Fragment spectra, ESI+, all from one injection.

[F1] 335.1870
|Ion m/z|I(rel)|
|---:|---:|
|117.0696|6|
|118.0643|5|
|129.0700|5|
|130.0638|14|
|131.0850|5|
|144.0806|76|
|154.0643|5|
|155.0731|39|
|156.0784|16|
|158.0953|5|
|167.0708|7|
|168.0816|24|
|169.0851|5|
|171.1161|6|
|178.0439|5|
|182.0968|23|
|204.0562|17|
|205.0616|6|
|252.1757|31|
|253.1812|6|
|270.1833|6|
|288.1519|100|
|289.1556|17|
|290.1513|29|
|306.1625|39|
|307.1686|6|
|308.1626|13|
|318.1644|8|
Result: Low-mass fragments fit 168.0816 C12H10N+, 167.0708 C9H11O3+, 117.0696 C9H9+. Eluted at 5.4 min.

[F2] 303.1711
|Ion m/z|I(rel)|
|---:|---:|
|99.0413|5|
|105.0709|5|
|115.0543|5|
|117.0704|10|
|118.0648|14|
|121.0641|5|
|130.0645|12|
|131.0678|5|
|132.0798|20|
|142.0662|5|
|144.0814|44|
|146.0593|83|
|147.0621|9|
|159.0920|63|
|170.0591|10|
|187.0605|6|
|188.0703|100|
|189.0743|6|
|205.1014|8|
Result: Likely formula C17H22N2O3 ([M+H]+, ion C17H23N2O3+). Class: Carboxylic acids and derivatives. Eluted at 5.4 min.
Peak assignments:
105.0709 C8H9+
115.0543 C9H7+
117.0704 C9H9+
118.0648 C8H8N+
121.0641 C8H9O+
130.0645 C9H8N+
142.0662 C10H8N+
146.0593 C9H8NO+
159.0920 C10H11N2+
188.0703 C11H10NO2+
205.1014 C16H13+ (CH10N2O3 lost)
Ranked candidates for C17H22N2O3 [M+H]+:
2-(hexanoylamino)-3-(1H-indol-3-yl)propanoic acid, CCCCCC(=O)NC(Cc1c[nH]c2ccccc12)C(=O)O (in silico), p=0.09
3-(1H-indol-3-yl)-2-(3-methylpentanoylamino)propanoic acid, CCC(C)CC(=O)NC(Cc1c[nH]c2ccccc12)C(=O)O, p=0.08
CC(C)C(C)C(=O)NC(Cc1c[nH]c2ccccc12)C(=O)O, p=0.07
something else, p=0.76

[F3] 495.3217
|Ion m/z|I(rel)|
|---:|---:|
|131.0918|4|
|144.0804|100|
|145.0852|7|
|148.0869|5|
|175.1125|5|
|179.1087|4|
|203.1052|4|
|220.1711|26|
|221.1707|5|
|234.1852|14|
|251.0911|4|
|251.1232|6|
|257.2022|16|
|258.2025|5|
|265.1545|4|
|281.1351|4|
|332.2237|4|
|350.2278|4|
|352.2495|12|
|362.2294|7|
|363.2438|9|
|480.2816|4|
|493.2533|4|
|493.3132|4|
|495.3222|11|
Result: Low-mass fragments fit 148.0869 C8H10N3+. Eluted at 5.4 min.

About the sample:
MS platform: maXis
Material: synthetic N-acyl amide mixture from C20:4 fatty acid
Method: LC-MS/MS positive mode, maXis Q-ToF
Run type: standard
Study: Synthetic mixtures of acyl amides
